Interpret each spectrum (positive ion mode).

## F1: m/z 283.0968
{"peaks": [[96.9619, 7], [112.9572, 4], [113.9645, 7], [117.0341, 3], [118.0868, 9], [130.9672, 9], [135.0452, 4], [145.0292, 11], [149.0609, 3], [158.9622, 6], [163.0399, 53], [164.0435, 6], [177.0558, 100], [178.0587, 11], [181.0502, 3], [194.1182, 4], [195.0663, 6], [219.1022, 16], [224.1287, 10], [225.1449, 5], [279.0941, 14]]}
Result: C17H15O4+; most likely C17H14O4 as [M+H]+. No structure assigned. (p = 0.76).
Annotated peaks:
- 145.0292 = C9H5O2+
- 163.0399 = C9H7O3+
- 177.0558 = C10H9O3+
- 195.0663 = C10H11O4+

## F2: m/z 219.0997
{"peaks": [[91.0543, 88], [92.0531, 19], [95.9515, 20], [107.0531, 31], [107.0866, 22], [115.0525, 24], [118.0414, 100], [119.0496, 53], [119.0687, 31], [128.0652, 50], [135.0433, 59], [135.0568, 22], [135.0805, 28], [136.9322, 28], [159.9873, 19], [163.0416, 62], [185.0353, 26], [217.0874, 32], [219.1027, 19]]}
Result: Small ions: 107.0866 C8H11+, 91.0543 C7H7+.

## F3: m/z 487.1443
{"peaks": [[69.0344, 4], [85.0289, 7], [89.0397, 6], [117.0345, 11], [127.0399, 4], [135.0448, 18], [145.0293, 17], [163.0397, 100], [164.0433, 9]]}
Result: Tentatively 6-Caffeoylsucrose, O=C(C=Cc1ccc(O)c(O)c1)OCC1OC(OC2(CO)OC(CO)C(O)C2O)C(O)C(O)C1O or a related isomer (C21H28O14, [M+H-H2O]+). Class: Cinnamic acids and derivatives. (p = 0.51).
Annotated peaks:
- 69.0344 = C4H5O+
- 85.0289 = C4H5O2+
- 89.0397 = C7H5+
- 117.0345 = C8H5O+
- 127.0399 = C6H7O3+
- 135.0448 = C8H7O2+
- 145.0293 = C9H5O2+
- 163.0397 = C9H7O3+

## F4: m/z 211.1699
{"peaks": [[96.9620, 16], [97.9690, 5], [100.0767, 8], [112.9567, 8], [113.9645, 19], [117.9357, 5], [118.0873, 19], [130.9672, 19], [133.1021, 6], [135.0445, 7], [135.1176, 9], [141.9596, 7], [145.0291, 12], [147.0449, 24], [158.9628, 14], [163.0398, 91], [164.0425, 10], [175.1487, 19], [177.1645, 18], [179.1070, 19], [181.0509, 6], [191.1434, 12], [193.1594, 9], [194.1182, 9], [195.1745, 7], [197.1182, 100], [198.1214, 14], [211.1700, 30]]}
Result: Best ion formula, uncertain: C13H23O2+. Some main peaks are unassigned, so the spectrum may be mixed.

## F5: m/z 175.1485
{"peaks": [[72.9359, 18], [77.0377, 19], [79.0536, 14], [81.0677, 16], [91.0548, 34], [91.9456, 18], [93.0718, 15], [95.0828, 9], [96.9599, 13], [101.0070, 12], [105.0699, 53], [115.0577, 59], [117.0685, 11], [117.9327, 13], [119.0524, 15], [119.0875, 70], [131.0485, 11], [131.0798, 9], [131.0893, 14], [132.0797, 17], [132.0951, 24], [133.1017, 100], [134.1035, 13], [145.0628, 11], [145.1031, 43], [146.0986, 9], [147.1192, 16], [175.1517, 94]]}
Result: Precursor loses C3H6 to 133.1017, C4H8 to 119.0875. Small ions: 145.1031 C11H13+, 133.1017 C10H13+, 105.0699 C8H9+, 91.0548 C7H7+.

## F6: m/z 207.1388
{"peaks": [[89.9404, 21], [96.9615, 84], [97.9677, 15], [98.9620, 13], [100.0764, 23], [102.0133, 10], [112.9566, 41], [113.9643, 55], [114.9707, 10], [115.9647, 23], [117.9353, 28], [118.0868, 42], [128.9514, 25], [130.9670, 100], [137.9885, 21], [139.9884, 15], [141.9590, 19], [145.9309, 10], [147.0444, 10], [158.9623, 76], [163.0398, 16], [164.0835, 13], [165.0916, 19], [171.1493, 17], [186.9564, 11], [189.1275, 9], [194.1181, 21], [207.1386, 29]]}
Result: The ion is C13H19O2+. This scan alone may not settle the call. Some main peaks are unassigned, so the spectrum may be mixed.

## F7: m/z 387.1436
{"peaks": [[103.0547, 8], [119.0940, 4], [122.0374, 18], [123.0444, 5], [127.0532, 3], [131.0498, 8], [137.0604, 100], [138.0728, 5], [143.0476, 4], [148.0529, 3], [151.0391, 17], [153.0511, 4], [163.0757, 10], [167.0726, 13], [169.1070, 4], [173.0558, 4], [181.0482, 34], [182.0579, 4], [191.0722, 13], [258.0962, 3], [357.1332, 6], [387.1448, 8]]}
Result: Best ion formula, uncertain: C21H23O7+. (p = 0.73).
Annotated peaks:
- 103.0547 = C8H7+
- 122.0374 = C7H6O2+•
- 123.0444 = C7H7O2+
- 131.0498 = C9H7O+
- 137.0604 = C8H9O2+
- 151.0391 = C8H7O3+
- 163.0757 = C10H11O2+
- 191.0722 = C11H11O3+
- 357.1332 = C20H21O6+
- 387.1448 = C21H23O7+ (precursor)

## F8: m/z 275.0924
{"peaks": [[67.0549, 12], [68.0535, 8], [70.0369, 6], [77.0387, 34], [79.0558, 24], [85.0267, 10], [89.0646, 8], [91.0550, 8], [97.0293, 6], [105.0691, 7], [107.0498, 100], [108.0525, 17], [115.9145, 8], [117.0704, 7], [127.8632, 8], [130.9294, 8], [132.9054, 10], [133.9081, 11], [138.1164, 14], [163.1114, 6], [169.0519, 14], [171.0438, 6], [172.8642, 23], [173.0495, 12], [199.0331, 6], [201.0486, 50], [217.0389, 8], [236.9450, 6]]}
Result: C15H15O5+; most likely C15H14O5 as [M+H]+. No structure assigned. (p = 0.71).
Annotated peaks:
- 67.0549 = C5H7+
- 77.0387 = C6H5+
- 79.0558 = C6H7+
- 91.0550 = C7H7+
- 97.0293 = C5H5O2+
- 107.0498 = C7H7O+
- 117.0704 = C9H9+
- 171.0438 = C11H7O2+

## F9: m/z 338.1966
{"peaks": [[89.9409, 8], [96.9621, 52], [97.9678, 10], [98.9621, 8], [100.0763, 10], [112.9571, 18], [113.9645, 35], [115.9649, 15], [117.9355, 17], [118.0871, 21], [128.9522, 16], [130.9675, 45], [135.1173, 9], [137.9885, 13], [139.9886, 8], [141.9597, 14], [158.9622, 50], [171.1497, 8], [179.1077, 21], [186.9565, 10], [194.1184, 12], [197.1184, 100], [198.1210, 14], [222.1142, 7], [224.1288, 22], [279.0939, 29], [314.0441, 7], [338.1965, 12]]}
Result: Best ion formula, uncertain: C18H28NO5+. Some main peaks are unassigned, so the spectrum may be mixed.

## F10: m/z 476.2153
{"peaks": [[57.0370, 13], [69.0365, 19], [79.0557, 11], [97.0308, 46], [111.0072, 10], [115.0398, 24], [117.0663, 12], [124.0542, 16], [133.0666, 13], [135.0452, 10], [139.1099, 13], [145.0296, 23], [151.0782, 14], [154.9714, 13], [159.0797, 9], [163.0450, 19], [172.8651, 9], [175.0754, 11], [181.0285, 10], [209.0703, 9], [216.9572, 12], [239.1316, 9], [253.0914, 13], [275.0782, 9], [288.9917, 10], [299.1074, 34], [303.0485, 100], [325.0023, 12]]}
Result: Small ions: 117.0663 C4H9N2O2+, 115.0398 C5H7O3+, 79.0557 C6H7+.

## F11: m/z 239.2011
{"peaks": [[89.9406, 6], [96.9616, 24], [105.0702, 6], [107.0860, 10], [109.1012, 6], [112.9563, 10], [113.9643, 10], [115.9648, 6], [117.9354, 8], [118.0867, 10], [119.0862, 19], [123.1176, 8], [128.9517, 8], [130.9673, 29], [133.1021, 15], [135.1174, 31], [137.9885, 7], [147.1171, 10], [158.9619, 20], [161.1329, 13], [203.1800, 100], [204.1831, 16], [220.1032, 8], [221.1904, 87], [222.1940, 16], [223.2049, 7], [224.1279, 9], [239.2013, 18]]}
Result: C15H27O2+; most likely C15H26O2 as [M+H]+. No structure assigned. (p = 0.76).
Annotated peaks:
- 105.0702 = C8H9+
- 107.0860 = C8H11+
- 109.1012 = C8H13+
- 119.0862 = C9H11+
- 123.1176 = C9H15+
- 135.1174 = C10H15+
- 161.1329 = C12H17+
- 203.1800 = C15H23+
- 221.1904 = C15H25O+
- 239.2013 = C15H27O2+ (precursor)
Structure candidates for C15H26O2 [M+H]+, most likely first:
- Bisabolol oxide A, CC1=CCC(C2(C)CCC(O)C(C)(C)O2)CC1 (8%)
- Bisabolol oxide B, CC1=CCC(C2(C)CCC(C(C)(C)O)O2)CC1 (7%)
- not listed (85%)

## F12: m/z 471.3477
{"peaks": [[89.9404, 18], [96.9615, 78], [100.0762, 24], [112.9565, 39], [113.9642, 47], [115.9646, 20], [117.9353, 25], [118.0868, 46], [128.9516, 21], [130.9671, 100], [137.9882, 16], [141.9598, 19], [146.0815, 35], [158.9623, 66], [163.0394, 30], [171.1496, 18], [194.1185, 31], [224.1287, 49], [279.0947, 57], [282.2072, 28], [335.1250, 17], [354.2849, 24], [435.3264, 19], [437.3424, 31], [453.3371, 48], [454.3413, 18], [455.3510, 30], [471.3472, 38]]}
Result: The ion is C30H47O4+. This scan alone may not settle the call. Some main peaks are unassigned, so the spectrum may be mixed.

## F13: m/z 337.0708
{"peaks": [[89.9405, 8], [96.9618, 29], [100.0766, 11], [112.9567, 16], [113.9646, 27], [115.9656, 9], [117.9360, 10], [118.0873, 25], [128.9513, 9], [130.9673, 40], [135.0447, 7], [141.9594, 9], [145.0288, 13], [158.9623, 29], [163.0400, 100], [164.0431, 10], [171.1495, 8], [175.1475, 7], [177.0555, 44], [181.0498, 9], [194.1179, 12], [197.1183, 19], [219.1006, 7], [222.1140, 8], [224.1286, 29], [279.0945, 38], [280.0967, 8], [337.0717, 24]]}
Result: Best ion formula, uncertain: C19H13O6+. This scan alone may not settle the call. Some main peaks are unassigned, so the spectrum may be mixed.

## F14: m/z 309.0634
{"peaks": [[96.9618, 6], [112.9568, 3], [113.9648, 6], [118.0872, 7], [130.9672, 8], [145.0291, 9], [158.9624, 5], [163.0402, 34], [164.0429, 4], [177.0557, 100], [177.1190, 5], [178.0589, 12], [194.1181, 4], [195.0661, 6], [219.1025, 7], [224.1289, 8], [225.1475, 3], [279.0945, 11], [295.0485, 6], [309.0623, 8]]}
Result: The ion is C14H13O8+. This scan alone may not settle the call. (p = 0.97).
Annotated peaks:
- 145.0291 = C9H5O2+
- 163.0402 = C9H7O3+
- 177.0557 = C10H9O3+
- 195.0661 = C10H11O4+
- 295.0485 = C13H11O8+
- 309.0623 = C14H13O8+ (precursor)
Structure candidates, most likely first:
- Fertaric acid, COc1cc(C=CC(=O)OC(C(=O)O)C(O)C(=O)O)ccc1O as [M+H-H2O]+ (8%)
- COc1cc(C=CC(=O)OC(=CC(=O)O)C(=O)O)ccc1O as [M+H]+ (in silico) (7%)
- COc1cc(C=CC(=O)C(C(=O)O)C(=O)C(=O)O)ccc1O as [M+H]+ (in silico) (3%)
- not listed (82%)

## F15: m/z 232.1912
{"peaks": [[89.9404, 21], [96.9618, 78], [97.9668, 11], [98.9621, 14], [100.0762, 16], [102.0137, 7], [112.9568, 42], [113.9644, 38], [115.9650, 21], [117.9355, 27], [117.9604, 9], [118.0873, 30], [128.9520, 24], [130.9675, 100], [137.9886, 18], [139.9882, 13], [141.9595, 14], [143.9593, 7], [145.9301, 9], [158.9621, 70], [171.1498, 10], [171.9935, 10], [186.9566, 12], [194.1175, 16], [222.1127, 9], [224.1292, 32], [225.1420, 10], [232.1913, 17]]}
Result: Best ion formula, uncertain: C12H26NO3+. Some main peaks are unassigned, so the spectrum may be mixed.

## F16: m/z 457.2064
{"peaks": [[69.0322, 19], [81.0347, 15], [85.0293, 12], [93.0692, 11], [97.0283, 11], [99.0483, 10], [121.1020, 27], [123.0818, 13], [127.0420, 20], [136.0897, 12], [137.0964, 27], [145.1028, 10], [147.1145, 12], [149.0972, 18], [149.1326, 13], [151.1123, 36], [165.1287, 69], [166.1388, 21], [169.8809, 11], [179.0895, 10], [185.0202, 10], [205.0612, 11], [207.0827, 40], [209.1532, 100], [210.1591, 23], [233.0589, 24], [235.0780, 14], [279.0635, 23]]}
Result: Best ion formula, uncertain: C22H33O10+. (p = 0.81).
Annotated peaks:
- 81.0347 = C5H5O+
- 85.0293 = C4H5O2+
- 93.0692 = C7H9+
- 97.0283 = C5H5O2+
- 121.1020 = C9H13+
- 123.0818 = C8H11O+
- 136.0897 = C9H12O+•
- 137.0964 = C9H13O+
- 145.1028 = C11H13+
- 149.0972 = C10H13O+
- 149.1326 = C11H17+
- 151.1123 = C10H15O+
- 165.1287 = C11H17O+
- 207.0827 = C15H11O+
- 235.0780 = C16H11O2+

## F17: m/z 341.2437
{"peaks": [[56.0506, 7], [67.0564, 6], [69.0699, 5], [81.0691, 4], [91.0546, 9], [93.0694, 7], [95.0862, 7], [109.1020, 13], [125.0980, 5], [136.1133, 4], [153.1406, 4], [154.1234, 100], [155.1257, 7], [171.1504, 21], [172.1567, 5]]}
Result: C18H33N2O4+; most likely C18H32N2O4 as [M+H]+. No structure assigned. (p = 0.82).
Annotated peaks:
- 56.0506 = C3H6N+
- 69.0699 = C5H9+
- 91.0546 = C7H7+
- 93.0694 = C7H9+
- 95.0862 = C7H11+
- 109.1020 = C8H13+
- 125.0980 = C8H13O+
- 136.1133 = C9H14N+
- 153.1406 = C9H17N2+
- 154.1234 = C9H16NO+
- 171.1504 = C9H19N2O+

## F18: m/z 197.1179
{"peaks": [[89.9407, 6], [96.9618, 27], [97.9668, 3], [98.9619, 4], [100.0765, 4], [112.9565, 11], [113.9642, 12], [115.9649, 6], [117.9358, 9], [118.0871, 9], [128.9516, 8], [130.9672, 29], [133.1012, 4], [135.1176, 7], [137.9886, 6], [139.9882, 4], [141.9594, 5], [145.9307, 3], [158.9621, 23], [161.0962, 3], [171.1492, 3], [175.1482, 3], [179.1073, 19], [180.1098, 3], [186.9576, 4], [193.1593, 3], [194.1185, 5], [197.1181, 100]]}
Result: Best ion formula, uncertain: C11H17O3+.

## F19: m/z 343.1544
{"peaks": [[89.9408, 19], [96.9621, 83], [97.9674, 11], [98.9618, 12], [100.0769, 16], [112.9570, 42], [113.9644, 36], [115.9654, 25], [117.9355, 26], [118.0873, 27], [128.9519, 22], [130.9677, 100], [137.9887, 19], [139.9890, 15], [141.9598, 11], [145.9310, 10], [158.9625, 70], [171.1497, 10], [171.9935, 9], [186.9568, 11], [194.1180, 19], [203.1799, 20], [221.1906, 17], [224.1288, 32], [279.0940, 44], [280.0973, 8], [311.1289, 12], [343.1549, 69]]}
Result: The ion is C20H23O5+. This scan alone may not settle the call. Some main peaks are unassigned, so the spectrum may be mixed.
